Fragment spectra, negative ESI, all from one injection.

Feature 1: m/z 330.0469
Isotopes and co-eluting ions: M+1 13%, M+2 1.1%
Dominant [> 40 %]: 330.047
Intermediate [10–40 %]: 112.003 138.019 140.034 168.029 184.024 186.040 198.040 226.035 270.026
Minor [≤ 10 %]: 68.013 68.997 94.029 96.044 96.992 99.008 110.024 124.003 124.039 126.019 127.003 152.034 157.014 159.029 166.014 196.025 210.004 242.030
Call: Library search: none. No formula scored well. By mass alone: 140.034 C6H6NO3-, 127.003 C5H3O4-, 126.019 C5H4NO3-, 112.003 C4H2NO3-, 110.024 C5H4NO2-, 99.008 C4H3O3-, 68.013 C3H2NO-. tR 395 s. Collision energy 30.

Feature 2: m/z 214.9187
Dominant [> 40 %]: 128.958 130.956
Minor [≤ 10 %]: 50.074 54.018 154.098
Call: Likely inorganic or metal-containing ion. tR 408 s. Collision energy 30.

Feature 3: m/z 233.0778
Dominant [> 40 %]: 143.045 [C5H7N2O3- (C3H6O3 lost)]
Intermediate [10–40 %]: 115.050 [C4H7N2O2- (C4H6O4 lost)] 125.035 [C5H5N2O2- (C3H8O4 lost)]
Minor [≤ 10 %]: 64.032 87.055 [C3H7N2O- (C5H6O5 lost)] 101.034 [C3H5N2O2- (C5H8O4 lost)] 209.931
Call: [M-H]- of C8H14N2O6; best candidate, uncertain: O=CNCC(=O)NC1OC(CO)C(O)C1O. tR 408 s. Collision energy 30.
Structure candidates for C8H14N2O6 [M-H]-, most likely first: O=CNCC(=O)NC1OC(CO)C(O)C1O (54%) | NC(=O)CN(C=O)C1OC(CO)C(O)C1O (3%) | O=CNCC(=O)NC1OCC(O)C(O)C1O (in silico) (3%) | other (40%)

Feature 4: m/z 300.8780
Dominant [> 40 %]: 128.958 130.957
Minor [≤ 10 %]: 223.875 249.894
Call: Likely inorganic or metal-containing ion. tR 411 s. Collision energy 30.

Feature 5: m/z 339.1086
Dominant [> 40 %]: 223.061 [C11H11O5- (C5H8O3 lost)]
Intermediate [10–40 %]: 71.013 [C3H3O2-] 115.003 [C4H3O4-] 133.013 [C4H5O5-] 164.047 179.107 [C11H15O2- (C5H4O6 lost)]
Minor [≤ 10 %]: 135.117 [C10H15-] 149.024 [C8H5O3- (C8H14O5 lost)] 179.071 [C10H11O3- (C6H8O5 lost)] 208.037 223.096 [C12H15O4- (C4H4O4 lost)]
Call: Ion C16H19O8-, likely [M-H]- of C16H20O8; structure open. The spectrum may be mixed. tR 400 s. Collision energy 30.

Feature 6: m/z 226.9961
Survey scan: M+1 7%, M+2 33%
Dominant [> 40 %]: 99.008 [C4H3O3- (C2H5ClO4 lost)] 112.987 [C4HO4- (C2H7ClO3 lost)]
Intermediate [10–40 %]: 57.033 [C3H5O- (C3H3ClO6 lost)] 71.013 [C3H3O2- (C3H5ClO5 lost)] 83.013 [C4H3O2- (C2H5ClO5 lost)] 85.028 [C4H5O2- (C2H3ClO5 lost)] 111.008 [C5H3O3- (CH5ClO4 lost)] 129.018 [C5H5O4- (CH3ClO3 lost)] 173.008 [C6H5O6- (H3ClO lost)] 226.996 [C6H8ClO7- precursor]
Minor [≤ 10 %]: 73.028 [C3H5O2- (C3H3ClO5 lost)] 142.998 [C5H3O5- (CH5ClO2 lost)] 191.020
Call: Ion C6H8ClO7-, likely [M-H]- of C6H9ClO7; structure open. tR 398 s. Collision energy 30.
Structure candidates, most likely first: O=C1OC(C(O)CO)C2(O)OC12O as [M+Cl]- (8%) | 5-[(1S)-1,2-dihydroxyethyl]-4-hydroperoxyoxolane-2,3-dione, O=C1OC(C(O)CO)C(OO)C1=O as [M+Cl]- (7%) | 5-[(1S)-1,2-dihydroxyethyl]-3,3-dihydroxyoxolane-2,4-dione, O=C1OC(C(O)CO)C(=O)C1(O)O as [M+Cl]- (6%) | O=C(O)C(O)C(O)C(Cl)C(O)C(=O)O as [M-H]- (in silico) (4%) | other (75%)

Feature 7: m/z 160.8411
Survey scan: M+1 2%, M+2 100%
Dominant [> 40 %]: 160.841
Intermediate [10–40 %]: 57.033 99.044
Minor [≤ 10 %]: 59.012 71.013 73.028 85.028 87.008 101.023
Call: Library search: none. No formula scored well. tR 401 s. Collision energy 30.

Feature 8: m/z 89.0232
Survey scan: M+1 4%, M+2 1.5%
Dominant [> 40 %]: 59.013 [C2H3O2- (CH2O lost)] 89.023 [C3H5O3- precursor]
Intermediate [10–40 %]: 65.988 71.013 [C3H3O2- (H2O lost)]
Call: Ion C3H5O3-, likely [M-H]- of C3H6O3; structure open. tR 424 s. Collision energy 30.
Structure candidates for C3H6O3 [M-H]-, most likely first: cyclopropane-1,1,2-triol, OC1CC1(O)O (5%) | Dihydroxyacetone, O=C(CO)CO (5%) | 3-hydroxypropionic acid, O=C(O)CCO (3%) | other (87%)

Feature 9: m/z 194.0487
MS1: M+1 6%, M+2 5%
Dominant [> 40 %]: 194.049 [C6H12NO4S- precursor]
Minor [≤ 10 %]: 79.956 106.980 [C2H3O3S- (C4H9NO lost)] 158.846
Call: [M-H]- of C6H13NO4S, probably MES, O=S(=O)(O)CCN1CCOCC1. tR 396 s. Collision energy 30.
Structure candidates for C6H13NO4S [M-H]-, most likely first: MES, O=S(=O)(O)CCN1CCOCC1 (89%) | other (11%)

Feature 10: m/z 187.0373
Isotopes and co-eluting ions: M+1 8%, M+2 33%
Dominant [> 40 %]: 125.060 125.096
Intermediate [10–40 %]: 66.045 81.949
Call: Likely inorganic or metal-containing ion. A better scan would help confirm this. tR 398 s. Collision energy 30.

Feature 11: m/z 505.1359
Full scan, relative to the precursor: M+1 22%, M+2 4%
Dominant [> 40 %]: 165.055 [C9H9O3-] 193.050 [C10H9O4-] 389.125
Intermediate [10–40 %]: 115.003 [C4H3O4-] 134.036 149.060 [C9H9O2-] 150.031 151.039 [C8H7O3-] 178.027 181.050 [C9H9O4-] 195.066 [C10H11O4-] 341.103
Minor [≤ 10 %]: 71.012 [C3H3O2-] 282.090
Call: [M-H]- of C24H26O12; best candidate, uncertain: Feruloylmalate(4-O-8)Coniferyl alcohol-2, COc1cc(C(O)C(CO)Oc2ccc(C=CC(=O)OC(CC(=O)O)C(=O)O)cc2OC)ccc1O. tR 400 s. Collision energy 30.
Structure candidates for C24H26O12 [M-H]-, most likely first: Feruloylmalate(4-O-8)Coniferyl alcohol-2, COc1cc(C(O)C(CO)Oc2ccc(C=CC(=O)OC(CC(=O)O)C(=O)O)cc2OC)ccc1O (65%) | other (35%)

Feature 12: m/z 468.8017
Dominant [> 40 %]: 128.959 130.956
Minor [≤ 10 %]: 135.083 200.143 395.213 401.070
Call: Likely inorganic or metal-containing ion. tR 416 s. Collision energy 30.

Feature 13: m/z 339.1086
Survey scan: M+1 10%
Dominant [> 40 %]: 179.107 [C11H15O2- (C5H4O6 lost)]
Intermediate [10–40 %]: 71.013 [C3H3O2-] 115.002 [C4H3O4-] 133.014 [C4H5O5-] 135.117 [C10H15-] 223.061 223.097 [C12H15O4- (C4H4O4 lost)]
Minor [≤ 10 %]: 60.010 110.103 314.673
Call: Ion C16H19O8-, likely [M-H]- of C16H20O8; structure open. tR 411 s. Collision energy 30.

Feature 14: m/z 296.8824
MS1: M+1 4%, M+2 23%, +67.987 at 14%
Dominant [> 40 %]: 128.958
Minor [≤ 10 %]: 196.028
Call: Likely inorganic or metal-containing ion. tR 425 s. Collision energy 30.

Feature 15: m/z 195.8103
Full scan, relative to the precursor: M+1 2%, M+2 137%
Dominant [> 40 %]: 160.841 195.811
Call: Likely inorganic or metal-containing ion. tR 401 s. Collision energy 30.

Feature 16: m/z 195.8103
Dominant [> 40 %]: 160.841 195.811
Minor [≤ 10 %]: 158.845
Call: Likely inorganic or metal-containing ion. A better scan would help confirm this. tR 398 s. Collision energy 30.

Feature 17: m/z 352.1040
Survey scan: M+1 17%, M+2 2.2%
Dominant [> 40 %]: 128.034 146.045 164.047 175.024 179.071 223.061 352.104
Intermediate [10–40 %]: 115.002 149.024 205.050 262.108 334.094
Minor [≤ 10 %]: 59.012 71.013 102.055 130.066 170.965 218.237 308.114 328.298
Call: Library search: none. Tentative formulas, best first: C16H18NO8- 0.89. The first would be C16H19NO8 as [M-H]-. Under C16H18NO8-: main product ions: 262.108 C14H16NO4-, 205.050 C11H9O4-, 179.071 C10H11O3-, 175.024 C6H7O6-, 149.024 C8H5O3-, 146.045 C5H8NO4-, 128.034 C5H6NO3-, 115.002 C4H3O4-, 102.055 C4H8NO2-, 59.012 C2H3O2-. Precursor loses C8H13NO5 to 149.024. tR 418 s. Collision energy 30.

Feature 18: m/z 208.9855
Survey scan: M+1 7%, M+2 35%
Dominant [> 40 %]: 142.998 [C5H3O5- (CH3ClO lost)]
Intermediate [10–40 %]: 112.987 [C4HO4- (C2H5ClO2 lost)] 173.009 [C6H5O6- (HCl lost)]
Minor [≤ 10 %]: 99.008 [C4H3O3- (C2H3ClO3 lost)]
Call: Tentatively Dehydroascorbic acid, O=C1OC(C(O)CO)C(=O)C1=O or a related isomer (C6H6O6, [M+Cl]-). tR 399 s. Collision energy 30.
Structure candidates for C6H6O6 [M+Cl]-, most likely first: Dehydroascorbic acid, O=C1OC(C(O)CO)C(=O)C1=O (40%) | other (60%)

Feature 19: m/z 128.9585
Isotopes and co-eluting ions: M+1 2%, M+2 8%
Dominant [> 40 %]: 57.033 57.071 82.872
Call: Best ion formula, uncertain: C3HN2S2-. tR 404 s. Collision energy 30.

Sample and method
Species: Arabidopsis thaliana
MS platform: Thermo Q Exactive HF hybrid Orbitrap
Preparation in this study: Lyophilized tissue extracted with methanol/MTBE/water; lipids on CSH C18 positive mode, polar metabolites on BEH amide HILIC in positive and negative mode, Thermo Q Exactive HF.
Material: plant tissue
Method: HILIC amide, negative mode
Project: Arabidopsis Nit1 knockout metabolomics
Accession: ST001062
